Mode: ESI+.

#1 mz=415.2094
1. Mz 55.0547; intensity 106; label C4H7+
2. Mz 57.0703; intensity 105; label C4H9+
3. Mz 67.0545; intensity 81; label C5H7+
4. Mz 71.0494; intensity 155; label C4H7O+
5. Mz 81.0699; intensity 171; label C6H9+
6. Mz 83.0857; intensity 77; label C6H11+
7. Mz 90.9766; intensity 107
8. Mz 91.8924; intensity 100
9. Mz 95.0856; intensity 76; label C7H11+
10. Mz 99.0441; intensity 1000; label C5H7O2+
11. Mz 99.0806; intensity 77; label C6H11O+
12. Mz 101.0598; intensity 106; label C5H9O2+
13. Mz 105.0700; intensity 75; label C8H9+
14. Mz 109.1015; intensity 77; label C8H13+
15. Mz 118.0865; intensity 117
16. Mz 119.0857; intensity 101; label C9H11+
17. Mz 129.0549; intensity 134; label C6H9O3+
18. Mz 133.1015; intensity 116; label C10H13+
19. Mz 135.1170; intensity 73; label C10H15+
20. Mz 145.1012; intensity 95; label C11H13+
21. Mz 149.0961; intensity 81; label C10H13O+
22. Mz 159.1170; intensity 90; label C12H15+
23. Mz 175.1118; intensity 75; label C12H15O+
24. Mz 325.2167; intensity 89
25. Mz 343.2272; intensity 144
26. Mz 361.2366; intensity 105
27. Mz 379.2491; intensity 87
28. Mz 415.2090; intensity 76; label C22H32NaO6+ precursor
Best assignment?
Best ion formula, uncertain: C22H32NaO6+. (p = 0.81). Elutes at 259 s.

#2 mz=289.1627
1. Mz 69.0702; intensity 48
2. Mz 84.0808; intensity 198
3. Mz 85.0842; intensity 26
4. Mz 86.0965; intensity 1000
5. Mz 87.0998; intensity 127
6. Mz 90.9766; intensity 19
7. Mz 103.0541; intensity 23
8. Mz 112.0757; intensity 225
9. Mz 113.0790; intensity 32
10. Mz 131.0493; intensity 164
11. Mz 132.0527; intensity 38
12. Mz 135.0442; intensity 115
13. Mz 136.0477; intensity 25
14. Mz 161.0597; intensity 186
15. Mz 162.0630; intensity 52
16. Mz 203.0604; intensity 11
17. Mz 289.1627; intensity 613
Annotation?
Tentatively Piperanine, O=C(C=CCCc1ccc2c(c1)OCO2)N1CCCCC1 or a related isomer (C17H21NO3, [M+H]+). Likely class: Benzodioxoles. The selected precursor is its M+1 isotope peak. (p = 0.51). Elutes at 279 s.

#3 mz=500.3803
1. Mz 57.0340; intensity 78; label C3H5O+
2. Mz 59.0496; intensity 1000; label C3H7O+
3. Mz 60.0529; intensity 47
4. Mz 69.0701; intensity 20
5. Mz 81.0700; intensity 33
6. Mz 83.0856; intensity 17
7. Mz 89.0597; intensity 42; label C4H9O2+
8. Mz 91.8908; intensity 19
9. Mz 93.0697; intensity 19
10. Mz 95.0856; intensity 39
11. Mz 99.0441; intensity 58; label C5H7O2+
12. Mz 99.0805; intensity 15
13. Mz 105.0702; intensity 20
14. Mz 107.0856; intensity 19
15. Mz 109.1014; intensity 21
16. Mz 115.0755; intensity 42; label C6H11O2+
17. Mz 117.0911; intensity 314; label C6H13O2+
18. Mz 118.0943; intensity 20
19. Mz 121.1013; intensity 16
20. Mz 131.0858; intensity 14
21. Mz 135.1169; intensity 22
22. Mz 142.0266; intensity 460; label C6H6O4+•
23. Mz 149.0963; intensity 19
24. Mz 149.1326; intensity 24
25. Mz 175.1331; intensity 130; label C9H19O3+
26. Mz 233.1748; intensity 40
27. Mz 277.2166; intensity 28
28. Mz 439.5045; intensity 14
Identity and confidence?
[M+NH4]+ of C24H50O9; best candidate, uncertain: PPG (8), CC(O)COC(C)COC(C)COC(C)COC(C)COC(C)COC(C)COC(C)CO. Likely class: Organooxygen compounds. (p = 0.68). Elutes at 238 s.
Chance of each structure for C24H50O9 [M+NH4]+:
PPG (8), CC(O)COC(C)COC(C)COC(C)COC(C)COC(C)COC(C)COC(C)CO, p=68%
CC(O)COC(C)COC(C)COC(C)COCC(C)OCC(C)OCC(C)OCC(C)O, p=6%
other, p=26%

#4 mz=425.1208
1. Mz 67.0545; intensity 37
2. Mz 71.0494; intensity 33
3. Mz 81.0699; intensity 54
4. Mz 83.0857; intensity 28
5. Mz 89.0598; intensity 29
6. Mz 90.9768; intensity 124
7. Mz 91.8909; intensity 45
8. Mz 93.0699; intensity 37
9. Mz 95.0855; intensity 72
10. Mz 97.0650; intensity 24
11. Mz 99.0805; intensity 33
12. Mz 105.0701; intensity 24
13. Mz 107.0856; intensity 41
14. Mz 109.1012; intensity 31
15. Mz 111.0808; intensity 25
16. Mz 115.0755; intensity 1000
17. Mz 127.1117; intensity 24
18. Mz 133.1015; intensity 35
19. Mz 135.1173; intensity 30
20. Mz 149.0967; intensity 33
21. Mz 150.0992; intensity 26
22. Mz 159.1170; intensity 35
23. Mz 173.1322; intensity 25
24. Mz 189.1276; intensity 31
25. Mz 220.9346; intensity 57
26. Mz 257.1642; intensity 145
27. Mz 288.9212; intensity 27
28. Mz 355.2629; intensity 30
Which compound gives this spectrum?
Fragments with one fitting formula: 115.0755 C6H11O2+, 95.0855 C7H11+, 81.0699 C6H9+. Elutes at 264 s.

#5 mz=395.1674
1. Mz 55.0547; intensity 20; label C4H7+
2. Mz 69.0702; intensity 26; label C5H9+
3. Mz 81.0700; intensity 36; label C6H9+
4. Mz 83.0857; intensity 22; label C6H11+
5. Mz 89.0597; intensity 39; label C4H9O2+
6. Mz 91.8919; intensity 39
7. Mz 93.0699; intensity 24; label C7H9+
8. Mz 95.0855; intensity 31; label C7H11+
9. Mz 97.1012; intensity 66; label C7H13+
10. Mz 99.0804; intensity 59; label C6H11O+
11. Mz 105.0699; intensity 23; label C8H9+
12. Mz 107.0856; intensity 20; label C8H11+
13. Mz 109.1011; intensity 24; label C8H13+
14. Mz 115.1120; intensity 18; label C7H15O+
15. Mz 133.0861; intensity 21; label C6H13O3+
16. Mz 133.1016; intensity 22; label C10H13+
17. Mz 137.0600; intensity 184; label C8H9O2+
18. Mz 138.0634; intensity 37
19. Mz 149.0964; intensity 19; label C10H13O+
20. Mz 159.1171; intensity 17; label C12H15+
21. Mz 195.1231; intensity 70; label C8H19O5+
22. Mz 209.0789; intensity 27; label C9H14NaO4+ loss of C9H14O4
23. Mz 227.1278; intensity 18; label C12H19O4+ loss of C6H9NaO4
24. Mz 272.1278; intensity 38
25. Mz 296.3311; intensity 174
26. Mz 297.3346; intensity 47
27. Mz 361.2338; intensity 17
28. Mz 395.1674; intensity 1000; label C18H28NaO8+ precursor
Which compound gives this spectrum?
Best ion formula, uncertain: C18H28NaO8+. (p = 0.60). Elutes at 269 s.

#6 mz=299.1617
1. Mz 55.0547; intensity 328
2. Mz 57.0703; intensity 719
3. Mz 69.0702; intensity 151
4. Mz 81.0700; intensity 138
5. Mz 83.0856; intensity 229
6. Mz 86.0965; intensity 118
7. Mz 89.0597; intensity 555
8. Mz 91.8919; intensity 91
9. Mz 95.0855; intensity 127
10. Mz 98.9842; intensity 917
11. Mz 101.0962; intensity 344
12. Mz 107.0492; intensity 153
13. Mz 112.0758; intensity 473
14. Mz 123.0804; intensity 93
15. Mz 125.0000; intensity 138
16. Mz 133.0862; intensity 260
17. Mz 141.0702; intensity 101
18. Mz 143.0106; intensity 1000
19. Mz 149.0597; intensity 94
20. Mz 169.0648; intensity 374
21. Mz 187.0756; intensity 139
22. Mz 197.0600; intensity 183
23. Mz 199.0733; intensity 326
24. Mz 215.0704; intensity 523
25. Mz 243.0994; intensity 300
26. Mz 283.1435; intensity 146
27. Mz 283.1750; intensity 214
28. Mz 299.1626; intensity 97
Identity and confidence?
Mass differences fit C4H8 to 243.0994. Fragments with one fitting formula: 133.0862 C6H13O3+, 123.0804 C8H11O+, 112.0758 C6H10NO+, 107.0492 C7H7O+, 101.0962 C6H13O+, 95.0855 C7H11+, 89.0597 C4H9O2+, 86.0965 C5H12N+, 83.0856 C6H11+, 81.0700 C6H9+, 69.0702 C5H9+, 57.0703 C4H9+, 55.0547 C4H7+. Elutes at 239 s.

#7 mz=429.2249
1. Mz 55.0547; intensity 62; label C4H7+
2. Mz 69.0702; intensity 55; label C5H9+
3. Mz 81.0700; intensity 115; label C6H9+
4. Mz 83.0856; intensity 46; label C6H11+
5. Mz 87.0442; intensity 58; label C4H7O2+
6. Mz 90.9766; intensity 136
7. Mz 91.8903; intensity 47
8. Mz 95.0855; intensity 111; label C7H11+
9. Mz 99.0440; intensity 41; label C5H7O2+
10. Mz 107.0857; intensity 69; label C8H11+
11. Mz 109.1012; intensity 104; label C8H13+
12. Mz 115.0755; intensity 1000; label C6H11O2+
13. Mz 116.0788; intensity 64
14. Mz 119.0857; intensity 41; label C9H11+
15. Mz 121.1012; intensity 49; label C9H13+
16. Mz 123.0806; intensity 46; label C8H11O+
17. Mz 135.0807; intensity 52; label C9H11O+
18. Mz 145.1012; intensity 55; label C11H13+
19. Mz 149.0964; intensity 80; label C10H13O+
20. Mz 155.0853; intensity 43; label C12H11+
21. Mz 158.9642; intensity 69
22. Mz 187.1484; intensity 40
23. Mz 191.1074; intensity 42; label C12H15O2+
24. Mz 226.9512; intensity 88
25. Mz 227.1273; intensity 41; label C12H19O4+
26. Mz 264.7914; intensity 41
27. Mz 350.2330; intensity 39
28. Mz 413.3059; intensity 51
What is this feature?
Best ion formula, uncertain: C23H34NaO6+. This ion alone may not settle the call. (p = 0.63). Elutes at 266 s.

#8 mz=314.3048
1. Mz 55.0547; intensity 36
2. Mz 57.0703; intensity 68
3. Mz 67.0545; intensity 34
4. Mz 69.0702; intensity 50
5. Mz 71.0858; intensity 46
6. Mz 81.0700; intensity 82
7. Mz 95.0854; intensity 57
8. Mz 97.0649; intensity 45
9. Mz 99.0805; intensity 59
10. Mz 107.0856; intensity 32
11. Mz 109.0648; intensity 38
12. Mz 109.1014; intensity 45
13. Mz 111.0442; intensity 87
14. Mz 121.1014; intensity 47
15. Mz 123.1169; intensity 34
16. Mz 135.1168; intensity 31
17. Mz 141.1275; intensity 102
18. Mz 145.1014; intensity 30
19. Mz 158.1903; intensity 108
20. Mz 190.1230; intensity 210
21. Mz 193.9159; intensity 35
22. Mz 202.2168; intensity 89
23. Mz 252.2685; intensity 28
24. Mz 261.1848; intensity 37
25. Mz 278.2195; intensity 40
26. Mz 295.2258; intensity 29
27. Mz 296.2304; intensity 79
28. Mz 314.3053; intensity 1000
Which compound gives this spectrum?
Fragments with one fitting formula: 158.1903 C10H24N+, 141.1275 C9H17O+, 111.0442 C6H7O2+, 109.1014 C8H13+, 109.0648 C7H9O+, 107.0856 C8H11+, 99.0805 C6H11O+, 97.0649 C6H9O+, 95.0854 C7H11+, 81.0700 C6H9+, 71.0858 C5H11+, 69.0702 C5H9+, 67.0545 C5H7+, 57.0703 C4H9+, 55.0547 C4H7+. Elutes at 255 s.

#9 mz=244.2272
1. Mz 57.0703; intensity 30; label C4H9+ loss of C10H21NO2
2. Mz 58.0655; intensity 114; label C3H8N+ loss of C11H22O2
3. Mz 67.0544; intensity 13; label C5H7+ loss of C9H23NO2
4. Mz 71.0494; intensity 16; label C4H7O+ loss of C10H23NO
5. Mz 71.0857; intensity 14; label C5H11+ loss of C9H19NO2
6. Mz 81.0700; intensity 15; label C6H9+ loss of C8H21NO2
7. Mz 83.0856; intensity 18; label C6H11+ loss of C8H19NO2
8. Mz 85.0649; intensity 17; label C5H9O+ loss of C9H21NO
9. Mz 85.1012; intensity 16; label C6H13+ loss of C8H17NO2
10. Mz 95.0855; intensity 17; label C7H11+ loss of C7H19NO2
11. Mz 97.0648; intensity 12; label C6H9O+ loss of C8H21NO
12. Mz 100.0756; intensity 18; label C5H10NO+ loss of C9H20O
13. Mz 104.0706; intensity 175; label C4H10NO2+ loss of C10H20
14. Mz 105.0739; intensity 13
15. Mz 109.1012; intensity 15; label C8H13+ loss of C6H17NO2
16. Mz 121.1012; intensity 15; label C9H13+ loss of C5H17NO2
17. Mz 151.1117; intensity 13
18. Mz 163.1480; intensity 32; label C12H19+ loss of C2H11NO2
19. Mz 169.0859; intensity 21
20. Mz 169.1336; intensity 23
21. Mz 180.1747; intensity 33; label C12H22N+ loss of C2H8O2
22. Mz 208.1694; intensity 25
23. Mz 211.1338; intensity 12
24. Mz 218.0960; intensity 12
25. Mz 226.1799; intensity 149
26. Mz 226.2169; intensity 18; label C14H28NO+ loss of H2O
27. Mz 227.1836; intensity 15
28. Mz 244.2270; intensity 1000; label C14H30NO2+ precursor
What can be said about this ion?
Best ion formula, uncertain: C14H30NO2+. This ion alone may not settle the call. (p = 0.70). Elutes at 234 s.

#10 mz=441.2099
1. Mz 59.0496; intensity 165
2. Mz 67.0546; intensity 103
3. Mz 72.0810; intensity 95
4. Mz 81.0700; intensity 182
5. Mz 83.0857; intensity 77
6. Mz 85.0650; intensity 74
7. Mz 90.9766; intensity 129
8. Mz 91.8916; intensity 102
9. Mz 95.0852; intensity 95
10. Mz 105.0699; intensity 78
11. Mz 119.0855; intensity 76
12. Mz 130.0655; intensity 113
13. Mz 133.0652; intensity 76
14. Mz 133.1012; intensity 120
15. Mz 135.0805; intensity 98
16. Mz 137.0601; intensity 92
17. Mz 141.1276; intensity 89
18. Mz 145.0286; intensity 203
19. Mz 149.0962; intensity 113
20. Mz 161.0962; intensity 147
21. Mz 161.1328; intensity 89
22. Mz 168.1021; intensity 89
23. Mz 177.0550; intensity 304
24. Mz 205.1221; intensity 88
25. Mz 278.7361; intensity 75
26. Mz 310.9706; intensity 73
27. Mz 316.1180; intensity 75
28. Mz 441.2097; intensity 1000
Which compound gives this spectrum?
Fragments with one fitting formula: 161.1328 C12H17+, 149.0962 C10H13O+, 141.1276 C9H17O+, 137.0601 C8H9O2+, 135.0805 C9H11O+, 133.1012 C10H13+, 130.0655 C9H8N+, 119.0855 C9H11+, 105.0699 C8H9+, 95.0852 C7H11+, 85.0650 C5H9O+, 83.0857 C6H11+, 81.0700 C6H9+, 72.0810 C4H10N+, 67.0546 C5H7+, 59.0496 C3H7O+. Elutes at 230 s.

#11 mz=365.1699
1. Mz 69.0343; intensity 16; label C4H5O+
2. Mz 72.0811; intensity 25
3. Mz 81.0701; intensity 28; label C6H9+
4. Mz 90.9767; intensity 79
5. Mz 91.0541; intensity 30; label C7H7+
6. Mz 95.0855; intensity 31; label C7H11+
7. Mz 107.0858; intensity 29; label C8H11+
8. Mz 109.1012; intensity 22; label C8H13+
9. Mz 119.0858; intensity 33; label C9H11+
10. Mz 123.1164; intensity 18; label C9H15+
11. Mz 133.1013; intensity 19; label C10H13+
12. Mz 146.9820; intensity 326; label C2H5NaO4P+
13. Mz 152.0215; intensity 20
14. Mz 164.9925; intensity 60; label C2H7NaO5P+
15. Mz 203.0450; intensity 27; label C6H13NaO4P+ loss of C8H18O3
16. Mz 220.9349; intensity 27
17. Mz 232.9610; intensity 19
18. Mz 247.0707; intensity 146; label C8H17NaO5P+ loss of C6H14O2
19. Mz 260.1441; intensity 23
20. Mz 265.0813; intensity 278; label C8H19NaO6P+ loss of C6H12O
21. Mz 321.1434; intensity 23; label C12H27NaO6P+ loss of C2H4O
22. Mz 322.2306; intensity 21
23. Mz 348.2653; intensity 22
24. Mz 358.7282; intensity 20
25. Mz 365.1701; intensity 1000; label C14H31NaO7P+ precursor
Which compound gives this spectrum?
Likely bis(2-butoxyethyl) 2-hydroxyethyl phosphate, CCCCOCCOP(=O)(OCCO)OCCOCCCC (C14H31O7P, [M+Na]+). (p = 0.71). Elutes at 249 s.
Chance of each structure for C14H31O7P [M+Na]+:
bis(2-butoxyethyl) 2-hydroxyethyl phosphate, CCCCOCCOP(=O)(OCCO)OCCOCCCC, p=71%
other, p=29%

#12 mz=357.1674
1. Mz 55.0547; intensity 422; label C4H7+
2. Mz 57.0703; intensity 800; label C4H9+
3. Mz 69.0702; intensity 73; label C5H9+
4. Mz 71.0493; intensity 81; label C4H7O+
5. Mz 81.0701; intensity 173; label C6H9+
6. Mz 83.0857; intensity 395; label C6H11+
7. Mz 85.0648; intensity 71; label C5H9O+
8. Mz 86.0965; intensity 95
9. Mz 90.9767; intensity 449
10. Mz 91.8911; intensity 89
11. Mz 93.0699; intensity 91; label C7H9+
12. Mz 95.0856; intensity 241; label C7H11+
13. Mz 98.9842; intensity 99
14. Mz 101.0963; intensity 282; label C6H13O+
15. Mz 107.0492; intensity 1000; label C7H7O+
16. Mz 125.0001; intensity 150
17. Mz 138.9794; intensity 224
18. Mz 155.1434; intensity 125; label C10H19O+
19. Mz 156.9897; intensity 375
20. Mz 158.0601; intensity 937
21. Mz 183.0056; intensity 129
22. Mz 186.2217; intensity 102
23. Mz 220.9343; intensity 352
24. Mz 252.1019; intensity 870
25. Mz 253.1060; intensity 85
26. Mz 257.0785; intensity 310; label C13H14NaO4+ loss of C6H12O
27. Mz 288.9219; intensity 105
28. Mz 303.1950; intensity 84
Which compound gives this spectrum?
Best ion formula, uncertain: C19H26NaO5+. (p = 0.62). Elutes at 253 s.

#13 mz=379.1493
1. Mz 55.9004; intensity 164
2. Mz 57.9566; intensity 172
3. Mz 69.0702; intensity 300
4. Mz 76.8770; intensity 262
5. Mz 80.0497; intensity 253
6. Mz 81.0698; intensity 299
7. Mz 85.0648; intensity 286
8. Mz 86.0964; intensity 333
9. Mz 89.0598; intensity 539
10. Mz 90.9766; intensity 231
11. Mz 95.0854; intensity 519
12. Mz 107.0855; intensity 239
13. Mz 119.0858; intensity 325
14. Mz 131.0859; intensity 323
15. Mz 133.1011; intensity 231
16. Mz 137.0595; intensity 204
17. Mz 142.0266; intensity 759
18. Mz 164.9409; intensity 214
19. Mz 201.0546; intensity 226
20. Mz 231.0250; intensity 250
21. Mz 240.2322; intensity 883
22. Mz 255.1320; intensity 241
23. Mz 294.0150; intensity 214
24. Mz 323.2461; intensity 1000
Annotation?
Fragments with one fitting formula: 133.1011 C10H13+, 131.0859 C10H11+, 119.0858 C9H11+, 107.0855 C8H11+, 95.0854 C7H11+, 89.0598 C4H9O2+, 86.0964 C5H12N+, 85.0648 C5H9O+, 81.0698 C6H9+, 80.0497 C5H6N+, 69.0702 C5H9+. Elutes at 253 s.

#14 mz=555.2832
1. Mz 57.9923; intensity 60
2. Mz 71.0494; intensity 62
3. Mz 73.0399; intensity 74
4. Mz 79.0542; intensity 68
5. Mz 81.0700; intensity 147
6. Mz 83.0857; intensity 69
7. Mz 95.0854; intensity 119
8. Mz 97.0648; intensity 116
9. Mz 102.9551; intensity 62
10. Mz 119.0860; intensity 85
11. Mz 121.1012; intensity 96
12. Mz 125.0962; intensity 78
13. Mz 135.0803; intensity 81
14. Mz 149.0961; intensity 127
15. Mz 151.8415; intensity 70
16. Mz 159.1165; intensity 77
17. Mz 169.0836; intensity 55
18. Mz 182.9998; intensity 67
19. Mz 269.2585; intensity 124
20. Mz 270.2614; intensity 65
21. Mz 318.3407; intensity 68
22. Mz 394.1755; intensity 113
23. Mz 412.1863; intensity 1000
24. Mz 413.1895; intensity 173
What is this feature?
Fragments with one fitting formula: 159.1165 C12H15+, 149.0961 C10H13O+, 125.0962 C8H13O+, 121.1012 C9H13+, 119.0860 C9H11+, 97.0648 C6H9O+, 95.0854 C7H11+, 83.0857 C6H11+, 81.0700 C6H9+, 79.0542 C6H7+, 73.0399 C2H5N2O+, 71.0494 C4H7O+. Elutes at 281 s.

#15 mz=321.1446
1. Mz 55.0547; intensity 115; label C4H7+
2. Mz 57.0339; intensity 116; label C3H5O+
3. Mz 69.0339; intensity 52; label C4H5O+
4. Mz 81.0701; intensity 62; label C6H9+
5. Mz 83.0856; intensity 67; label C6H11+
6. Mz 85.0649; intensity 64; label C5H9O+
7. Mz 91.8903; intensity 50
8. Mz 91.8928; intensity 50
9. Mz 93.0699; intensity 60; label C7H9+
10. Mz 95.0492; intensity 55; label C6H7O+
11. Mz 95.0855; intensity 91; label C7H11+
12. Mz 97.0649; intensity 75; label C6H9O+
13. Mz 99.0441; intensity 154; label C5H7O2+
14. Mz 109.1012; intensity 53; label C8H13+
15. Mz 111.0805; intensity 102; label C7H11O+
16. Mz 113.0598; intensity 102; label C6H9O2+
17. Mz 126.0915; intensity 95; label C7H12NO+ loss of C9H9NO4
18. Mz 136.1123; intensity 385; label C9H14N+ loss of C7H7NO5
19. Mz 178.1225; intensity 65; label C11H16NO+ loss of C5H5NO4
20. Mz 196.1336; intensity 1000; label C11H18NO2+ loss of C5H3NO3
21. Mz 197.1367; intensity 177
22. Mz 243.1128; intensity 943; label C14H15N2O2+ loss of C2H6O3
23. Mz 244.1167; intensity 173
24. Mz 261.1960; intensity 108
25. Mz 284.2928; intensity 54
26. Mz 289.1182; intensity 386; label C15H17N2O4+ loss of CH4O
27. Mz 303.1342; intensity 102; label C16H19N2O4+ loss of H2O
28. Mz 321.1449; intensity 68; label C16H21N2O5+ precursor
Annotation?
Best ion formula, uncertain: C16H21N2O5+. The call may need more than this one scan. (p = 0.69). Elutes at 228 s.

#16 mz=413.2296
1. Mz 55.0547; intensity 547; label C4H7+
2. Mz 57.0703; intensity 949; label C4H9+
3. Mz 59.0496; intensity 133; label C3H7O+
4. Mz 71.0494; intensity 267; label C4H7O+
5. Mz 73.0651; intensity 121; label C4H9O+
6. Mz 83.0856; intensity 418; label C6H11+
7. Mz 89.0597; intensity 124; label C4H9O2+
8. Mz 95.0856; intensity 48; label C7H11+
9. Mz 98.9841; intensity 421; label H4O4P+
10. Mz 101.0961; intensity 574; label C6H13O+
11. Mz 109.1012; intensity 48; label C8H13+
12. Mz 115.0754; intensity 80; label C6H11O2+
13. Mz 119.0857; intensity 123; label C9H11+
14. Mz 125.0000; intensity 482; label C2H6O4P+
15. Mz 143.0106; intensity 691; label C2H8O5P+
16. Mz 155.0105; intensity 121; label C3H8O5P+
17. Mz 169.0261; intensity 52; label C4H10O5P+
18. Mz 189.1276; intensity 41; label C13H17O+
19. Mz 199.0733; intensity 876; label C6H16O5P+
20. Mz 200.0766; intensity 43
21. Mz 215.0680; intensity 55; label C6H16O6P+ loss of C12H22O2
22. Mz 225.0888; intensity 125; label C8H18O5P+ loss of C10H20O3
23. Mz 243.0991; intensity 1000; label C8H20O6P+ loss of C10H18O2
24. Mz 244.1023; intensity 103
25. Mz 299.1618; intensity 290; label C12H28O6P+ loss of C6H10O2
26. Mz 315.1565; intensity 75; label C12H28O7P+ loss of C6H10O
27. Mz 343.1877; intensity 375; label C14H32O7P+ loss of C4H6O
28. Mz 344.1908; intensity 36
What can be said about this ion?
Ion C18H38O8P+, likely [M+H]+ of C18H37O8P; structure open. Likely class: Organic phosphoric acids and derivatives. (p = 0.87). Elutes at 279 s.
Chance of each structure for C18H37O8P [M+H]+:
bis(2-butoxyethyl) 2-(4-oxobutoxy)ethyl phosphate, CCCCOCCOP(=O)(OCCOCCCC)OCCOCCCC=O, p=7%
CCCCOCCOP(=O)(OCCOCCCC)OCCOCCC(C)=O (in silico), p=7%
other, p=86%

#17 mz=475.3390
1. Mz 67.0546; intensity 54; label C5H7+
2. Mz 69.0702; intensity 41; label C5H9+
3. Mz 79.0544; intensity 62; label C6H7+
4. Mz 81.0700; intensity 177; label C6H9+
5. Mz 89.0597; intensity 56
6. Mz 91.8921; intensity 71
7. Mz 95.0855; intensity 113; label C7H11+
8. Mz 99.0804; intensity 58; label C6H11O+
9. Mz 107.0855; intensity 96; label C8H11+
10. Mz 109.1014; intensity 74; label C8H13+
11. Mz 113.0600; intensity 50; label C6H9O2+
12. Mz 121.1012; intensity 52; label C9H13+
13. Mz 123.1172; intensity 39; label C9H15+
14. Mz 131.0858; intensity 51; label C10H11+
15. Mz 133.1012; intensity 62; label C10H13+
16. Mz 135.0809; intensity 71; label C9H11O+
17. Mz 135.1169; intensity 75; label C10H15+
18. Mz 145.1013; intensity 42; label C11H13+
19. Mz 147.1167; intensity 44; label C11H15+
20. Mz 149.0961; intensity 76; label C10H13O+
21. Mz 151.0751; intensity 54; label C9H11O2+
22. Mz 159.1167; intensity 54; label C12H15+
23. Mz 165.0913; intensity 162; label C10H13O2+
24. Mz 189.1278; intensity 97; label C13H17O+
25. Mz 205.1224; intensity 47; label C13H17O2+
26. Mz 279.2318; intensity 53; label C18H31O2+ loss of C9H17NaO3
27. Mz 313.3586; intensity 41
28. Mz 475.3390; intensity 1000; label C27H48NaO5+ precursor
Best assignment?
Best ion formula, uncertain: C27H48NaO5+. (p = 0.74). Elutes at 276 s.

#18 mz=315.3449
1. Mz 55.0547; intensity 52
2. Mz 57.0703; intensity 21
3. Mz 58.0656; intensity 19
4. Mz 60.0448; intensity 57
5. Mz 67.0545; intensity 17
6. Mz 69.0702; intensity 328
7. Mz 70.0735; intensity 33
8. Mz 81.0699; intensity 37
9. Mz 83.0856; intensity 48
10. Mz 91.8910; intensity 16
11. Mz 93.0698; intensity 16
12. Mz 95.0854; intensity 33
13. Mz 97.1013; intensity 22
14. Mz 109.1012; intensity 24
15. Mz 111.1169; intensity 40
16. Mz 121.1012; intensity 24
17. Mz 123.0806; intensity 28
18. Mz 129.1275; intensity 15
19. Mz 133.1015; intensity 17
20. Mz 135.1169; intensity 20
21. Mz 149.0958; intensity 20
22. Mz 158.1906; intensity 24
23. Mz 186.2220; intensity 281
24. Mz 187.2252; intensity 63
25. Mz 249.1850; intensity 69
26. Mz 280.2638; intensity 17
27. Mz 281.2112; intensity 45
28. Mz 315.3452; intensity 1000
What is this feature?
Fragments with one fitting formula: 111.1169 C8H15+, 109.1012 C8H13+, 97.1013 C7H13+, 95.0854 C7H11+, 83.0856 C6H11+, 81.0699 C6H9+, 69.0702 C5H9+, 67.0545 C5H7+, 60.0448 C2H6NO+, 58.0656 C3H8N+, 57.0703 C4H9+, 55.0547 C4H7+. Elutes at 270 s.

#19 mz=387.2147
1. Mz 57.0703; intensity 34
2. Mz 58.0656; intensity 23
3. Mz 69.0701; intensity 26
4. Mz 72.0811; intensity 28
5. Mz 81.0700; intensity 26
6. Mz 83.0856; intensity 22
7. Mz 85.0650; intensity 27
8. Mz 89.0597; intensity 51; label C4H9O2+
9. Mz 93.0699; intensity 22
10. Mz 95.0491; intensity 1000; label C6H7O+
11. Mz 95.0855; intensity 24
12. Mz 96.0525; intensity 73
13. Mz 98.0601; intensity 35
14. Mz 107.0492; intensity 22
15. Mz 109.1012; intensity 20
16. Mz 121.1014; intensity 20
17. Mz 133.0862; intensity 29
18. Mz 143.0107; intensity 21
19. Mz 166.0862; intensity 36
20. Mz 168.1021; intensity 138
21. Mz 180.1021; intensity 138
22. Mz 181.1058; intensity 25
23. Mz 243.0989; intensity 32
24. Mz 293.1863; intensity 79
25. Mz 317.2109; intensity 23
26. Mz 343.1884; intensity 33
27. Mz 352.2017; intensity 24
28. Mz 370.2367; intensity 27
Best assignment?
Best ion formula, uncertain: C16H36O8P+. The call may need more than this one scan. (p = 0.52). Elutes at 252 s.

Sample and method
Source: Homo sapiens
Mass spectrometer: Q Exactive
Preparation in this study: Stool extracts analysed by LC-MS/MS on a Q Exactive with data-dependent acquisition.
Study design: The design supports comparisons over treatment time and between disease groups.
Time: week 6
Material: feces
Clinical group: inflammatory bowel disease
Project: Untargeted Metabolomics Samples UCSD
Tags: untargeted metabolomics, LCMS
